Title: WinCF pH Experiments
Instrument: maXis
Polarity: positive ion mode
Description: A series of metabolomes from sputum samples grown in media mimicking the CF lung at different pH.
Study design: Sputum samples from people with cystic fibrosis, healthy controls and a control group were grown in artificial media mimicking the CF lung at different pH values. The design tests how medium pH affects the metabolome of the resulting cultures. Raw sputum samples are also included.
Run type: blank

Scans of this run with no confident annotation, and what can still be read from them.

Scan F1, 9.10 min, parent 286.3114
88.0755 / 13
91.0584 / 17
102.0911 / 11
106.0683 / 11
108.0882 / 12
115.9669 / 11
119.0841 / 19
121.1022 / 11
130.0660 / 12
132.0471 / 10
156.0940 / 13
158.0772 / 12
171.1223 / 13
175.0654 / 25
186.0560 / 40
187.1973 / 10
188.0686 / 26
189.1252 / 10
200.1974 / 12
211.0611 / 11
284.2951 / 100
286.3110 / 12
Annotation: Low-mass fragments fit 88.0755 C4H10NO+. No confident formula. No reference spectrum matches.

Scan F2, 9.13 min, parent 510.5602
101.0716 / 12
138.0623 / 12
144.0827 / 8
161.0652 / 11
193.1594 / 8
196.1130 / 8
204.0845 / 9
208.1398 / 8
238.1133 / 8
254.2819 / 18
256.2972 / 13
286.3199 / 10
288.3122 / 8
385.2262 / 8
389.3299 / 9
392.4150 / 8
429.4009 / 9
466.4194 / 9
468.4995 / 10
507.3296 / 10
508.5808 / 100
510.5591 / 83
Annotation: Ion formula probably C34H72NO+. A better scan would help confirm this. Some main peaks are unassigned, so the spectrum may be mixed.

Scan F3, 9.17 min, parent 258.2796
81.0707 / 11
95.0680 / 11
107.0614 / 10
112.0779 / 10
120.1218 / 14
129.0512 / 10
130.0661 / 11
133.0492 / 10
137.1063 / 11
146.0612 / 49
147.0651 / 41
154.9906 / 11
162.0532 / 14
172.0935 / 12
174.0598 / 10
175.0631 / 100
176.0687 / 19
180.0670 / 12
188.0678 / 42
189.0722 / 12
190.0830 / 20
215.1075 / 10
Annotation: Ion formula probably C16H36NO+. Some main peaks are unassigned, so the spectrum may be mixed.

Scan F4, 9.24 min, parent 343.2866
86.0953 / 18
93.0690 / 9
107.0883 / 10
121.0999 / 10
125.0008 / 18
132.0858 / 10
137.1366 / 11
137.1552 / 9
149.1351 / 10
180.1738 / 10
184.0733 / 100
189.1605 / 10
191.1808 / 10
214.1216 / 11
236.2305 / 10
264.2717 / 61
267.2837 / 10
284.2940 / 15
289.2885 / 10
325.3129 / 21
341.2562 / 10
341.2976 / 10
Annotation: Low-mass fragments fit 93.0690 C7H9+, 86.0953 C5H12N+. No confident formula. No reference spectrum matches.

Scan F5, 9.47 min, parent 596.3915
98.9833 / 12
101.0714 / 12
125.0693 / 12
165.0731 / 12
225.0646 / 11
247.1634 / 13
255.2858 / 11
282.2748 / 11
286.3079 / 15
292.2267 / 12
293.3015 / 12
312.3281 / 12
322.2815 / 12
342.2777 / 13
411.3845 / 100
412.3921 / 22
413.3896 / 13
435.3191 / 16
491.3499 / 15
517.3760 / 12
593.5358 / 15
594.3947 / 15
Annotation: Ion formula probably C29H59NO9P+.

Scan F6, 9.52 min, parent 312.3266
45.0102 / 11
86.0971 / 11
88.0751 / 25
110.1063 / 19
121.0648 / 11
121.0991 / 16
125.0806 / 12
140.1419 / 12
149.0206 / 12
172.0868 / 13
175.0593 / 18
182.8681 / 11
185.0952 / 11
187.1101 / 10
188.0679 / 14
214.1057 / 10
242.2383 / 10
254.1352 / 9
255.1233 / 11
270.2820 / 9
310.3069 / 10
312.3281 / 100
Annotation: Ion formula probably C20H42NO+. A better scan would help confirm this. Some main peaks are unassigned, so the spectrum may be mixed.

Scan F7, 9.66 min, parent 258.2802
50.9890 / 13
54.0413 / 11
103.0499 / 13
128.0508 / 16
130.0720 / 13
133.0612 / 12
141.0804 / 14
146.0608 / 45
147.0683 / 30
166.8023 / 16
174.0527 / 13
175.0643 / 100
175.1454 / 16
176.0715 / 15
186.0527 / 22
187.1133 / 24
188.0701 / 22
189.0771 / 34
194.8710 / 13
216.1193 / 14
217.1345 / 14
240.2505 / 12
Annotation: No confident formula. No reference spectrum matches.

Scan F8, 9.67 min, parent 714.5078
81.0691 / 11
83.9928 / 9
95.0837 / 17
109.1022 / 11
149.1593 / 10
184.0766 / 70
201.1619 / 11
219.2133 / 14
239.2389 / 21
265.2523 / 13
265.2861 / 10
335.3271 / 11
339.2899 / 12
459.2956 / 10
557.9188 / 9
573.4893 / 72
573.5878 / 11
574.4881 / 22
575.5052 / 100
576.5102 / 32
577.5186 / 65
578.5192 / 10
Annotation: Ion formula probably C39H73NO8P+. Class: Glycerophospholipids.
Fragment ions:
- 81.0691 = C6H9+
- 184.0766 = C12H10NO+
- 265.2523 = C18H33O+
- 339.2899 = C21H39O3+
- 573.4893 = C37H65O4+ (loss of C2H8NO4P)
- 575.5052 = C37H67O4+ (loss of C2H6NO4P)
- 577.5186 = C37H69O4+ (loss of C2H4NO4P)
